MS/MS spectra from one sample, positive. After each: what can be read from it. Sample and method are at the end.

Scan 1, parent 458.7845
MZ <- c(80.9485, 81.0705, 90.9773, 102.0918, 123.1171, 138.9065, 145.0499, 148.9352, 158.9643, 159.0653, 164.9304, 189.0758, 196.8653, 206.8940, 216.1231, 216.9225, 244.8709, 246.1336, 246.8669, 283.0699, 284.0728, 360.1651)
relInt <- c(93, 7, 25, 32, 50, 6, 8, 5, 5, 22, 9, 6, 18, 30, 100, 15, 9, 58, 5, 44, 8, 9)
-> Fragments with one fitting formula: 102.0918 C5H12NO+, 81.0705 C6H9+. RT = 1.2 min

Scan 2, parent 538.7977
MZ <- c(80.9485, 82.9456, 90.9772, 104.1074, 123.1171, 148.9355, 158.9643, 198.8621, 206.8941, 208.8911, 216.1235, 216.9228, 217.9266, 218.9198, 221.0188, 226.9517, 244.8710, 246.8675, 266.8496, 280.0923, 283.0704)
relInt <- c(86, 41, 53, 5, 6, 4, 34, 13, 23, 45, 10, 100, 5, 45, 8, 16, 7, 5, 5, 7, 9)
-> Reads as inorganic or metal-containing ion. Confidence 0.80. RT = 1.2 min

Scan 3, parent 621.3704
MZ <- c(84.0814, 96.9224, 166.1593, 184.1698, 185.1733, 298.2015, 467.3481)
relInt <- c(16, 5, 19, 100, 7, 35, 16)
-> Fragments with one fitting formula: 166.1593 C11H20N+, 84.0814 C5H10N+. RT = 1.3 min

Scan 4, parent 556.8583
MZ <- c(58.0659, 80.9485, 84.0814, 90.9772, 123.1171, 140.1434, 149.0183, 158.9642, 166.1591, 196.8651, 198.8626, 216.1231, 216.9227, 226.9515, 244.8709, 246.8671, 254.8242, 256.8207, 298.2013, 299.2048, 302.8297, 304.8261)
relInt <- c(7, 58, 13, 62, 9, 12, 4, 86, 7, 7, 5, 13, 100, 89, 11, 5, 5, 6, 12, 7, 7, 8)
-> Reads as inorganic or metal-containing ion. Confidence 0.80. RT = 1.3 min

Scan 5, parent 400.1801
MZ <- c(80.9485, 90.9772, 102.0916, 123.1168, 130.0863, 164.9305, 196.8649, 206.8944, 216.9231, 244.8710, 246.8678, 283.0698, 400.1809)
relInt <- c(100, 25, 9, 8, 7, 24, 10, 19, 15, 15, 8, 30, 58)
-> Fragments with one fitting formula: 102.0916 C5H12NO+. RT = 1.3 min

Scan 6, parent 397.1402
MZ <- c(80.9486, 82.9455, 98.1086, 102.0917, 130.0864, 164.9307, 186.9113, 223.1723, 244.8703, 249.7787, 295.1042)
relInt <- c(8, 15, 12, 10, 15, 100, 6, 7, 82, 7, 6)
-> The ion is C21H26KO5+. This ion alone may not settle the call. Much of the strong signal is not assigned to this ion. RT = 1.4 min

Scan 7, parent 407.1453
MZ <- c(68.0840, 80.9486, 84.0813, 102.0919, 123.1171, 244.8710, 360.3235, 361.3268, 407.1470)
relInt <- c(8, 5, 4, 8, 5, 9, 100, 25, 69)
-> Fragments with one fitting formula: 102.0919 C5H12NO+. RT = 1.4 min

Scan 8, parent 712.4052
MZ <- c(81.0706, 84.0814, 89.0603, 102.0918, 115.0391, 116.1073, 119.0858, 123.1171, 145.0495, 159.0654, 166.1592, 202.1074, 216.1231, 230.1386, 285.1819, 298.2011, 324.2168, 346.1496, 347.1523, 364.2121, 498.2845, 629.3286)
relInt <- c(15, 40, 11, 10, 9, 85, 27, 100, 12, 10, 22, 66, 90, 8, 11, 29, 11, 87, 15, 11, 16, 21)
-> Formula candidates: C40H58NO10+, score 0.52. Top candidate: [M+H]+ of C40H57NO10. Under C40H58NO10+: peaks explained: 364.2121 C20H30NO5+, 346.1496 C15H24NO8+, 324.2168 C18H30NO4+, 298.2011 C16H28NO4+, 230.1386 C11H20NO4+, 216.1231 C10H18NO4+, 202.1074 C9H16NO4+, 166.1592 C11H20N+, 159.0654 C7H11O4+, 145.0495 C6H9O4+, 119.0858 C9H11+, 116.1073 C6H14NO+, 115.0391 C5H7O3+, 102.0918 C5H12NO+, 84.0814 C5H10N+, 81.0706 C6H9+. RT = 1.4 min

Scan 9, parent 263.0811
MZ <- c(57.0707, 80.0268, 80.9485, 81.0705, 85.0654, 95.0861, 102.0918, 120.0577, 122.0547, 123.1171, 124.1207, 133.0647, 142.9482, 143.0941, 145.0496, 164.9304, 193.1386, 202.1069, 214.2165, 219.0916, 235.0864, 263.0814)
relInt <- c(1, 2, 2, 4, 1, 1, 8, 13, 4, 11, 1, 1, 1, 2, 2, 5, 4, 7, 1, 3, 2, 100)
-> Losses from the precursor: CO to 235.0864, CO2 to 219.0916. Fragments with one fitting formula: 102.0918 C5H12NO+, 95.0861 C7H11+, 85.0654 C5H9O+, 81.0705 C6H9+, 57.0707 C4H9+. RT = 1.5 min

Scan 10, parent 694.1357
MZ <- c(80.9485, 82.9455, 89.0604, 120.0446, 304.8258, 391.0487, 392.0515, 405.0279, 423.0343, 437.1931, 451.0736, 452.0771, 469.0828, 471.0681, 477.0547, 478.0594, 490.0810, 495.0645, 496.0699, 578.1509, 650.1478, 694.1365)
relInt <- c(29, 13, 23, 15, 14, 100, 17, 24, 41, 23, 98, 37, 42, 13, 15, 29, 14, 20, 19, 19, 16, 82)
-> Losses from the precursor: CO2 to 650.1478. Fragments with one fitting formula: 89.0604 C4H9O2+. RT = 1.6 min

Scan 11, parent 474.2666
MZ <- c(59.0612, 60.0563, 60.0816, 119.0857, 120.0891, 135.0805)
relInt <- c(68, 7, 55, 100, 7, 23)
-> Fragments with one fitting formula: 119.0857 C9H11+, 60.0816 C3H10N+, 59.0612 C2H7N2+. RT = 1.6 min

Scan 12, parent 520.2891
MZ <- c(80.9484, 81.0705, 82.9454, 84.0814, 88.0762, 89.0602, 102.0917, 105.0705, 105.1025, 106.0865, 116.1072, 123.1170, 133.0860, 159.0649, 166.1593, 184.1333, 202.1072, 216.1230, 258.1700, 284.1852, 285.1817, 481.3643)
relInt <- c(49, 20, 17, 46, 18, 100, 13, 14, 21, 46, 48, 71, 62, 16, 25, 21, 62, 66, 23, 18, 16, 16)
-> Fragments with one fitting formula: 166.1593 C11H20N+, 116.1072 C6H14NO+, 106.0865 C4H12NO2+, 105.1025 C4H13N2O+, 105.0705 C8H9+, 102.0917 C5H12NO+, 89.0602 C4H9O2+, 88.0762 C4H10NO+, 84.0814 C5H10N+, 81.0705 C6H9+. RT = 1.6 min

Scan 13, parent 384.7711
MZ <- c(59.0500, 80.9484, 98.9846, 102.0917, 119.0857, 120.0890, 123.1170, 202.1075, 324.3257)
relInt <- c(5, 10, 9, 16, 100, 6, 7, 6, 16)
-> Fragments with one fitting formula: 119.0857 C9H11+, 102.0917 C5H12NO+. RT = 1.6 min

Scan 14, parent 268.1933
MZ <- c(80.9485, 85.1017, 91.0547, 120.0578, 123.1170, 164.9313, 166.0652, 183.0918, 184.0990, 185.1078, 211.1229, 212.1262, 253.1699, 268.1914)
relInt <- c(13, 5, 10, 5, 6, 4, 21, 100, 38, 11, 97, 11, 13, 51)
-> No annotation. RT = 1.6 min

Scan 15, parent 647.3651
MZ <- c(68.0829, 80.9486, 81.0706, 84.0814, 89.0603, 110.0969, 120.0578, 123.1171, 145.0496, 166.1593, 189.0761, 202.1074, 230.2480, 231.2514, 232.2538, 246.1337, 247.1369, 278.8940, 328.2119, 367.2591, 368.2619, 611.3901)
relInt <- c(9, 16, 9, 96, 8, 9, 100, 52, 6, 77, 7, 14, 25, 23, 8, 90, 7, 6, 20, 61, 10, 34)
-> Losses from the precursor: HCl to 611.3901. Fragments with one fitting formula: 166.1593 C11H20N+, 110.0969 C7H12N+, 89.0603 C4H9O2+, 84.0814 C5H10N+, 81.0706 C6H9+. RT = 1.6 min

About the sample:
Organism: Mus musculus
Acquired on: Q Exactive Plus
Study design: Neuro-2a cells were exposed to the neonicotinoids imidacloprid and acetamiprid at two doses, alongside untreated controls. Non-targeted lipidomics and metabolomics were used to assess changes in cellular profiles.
This injection: dose: 0; material: cells; strain: Neuro-2a; treatment: untreated control
Dataset: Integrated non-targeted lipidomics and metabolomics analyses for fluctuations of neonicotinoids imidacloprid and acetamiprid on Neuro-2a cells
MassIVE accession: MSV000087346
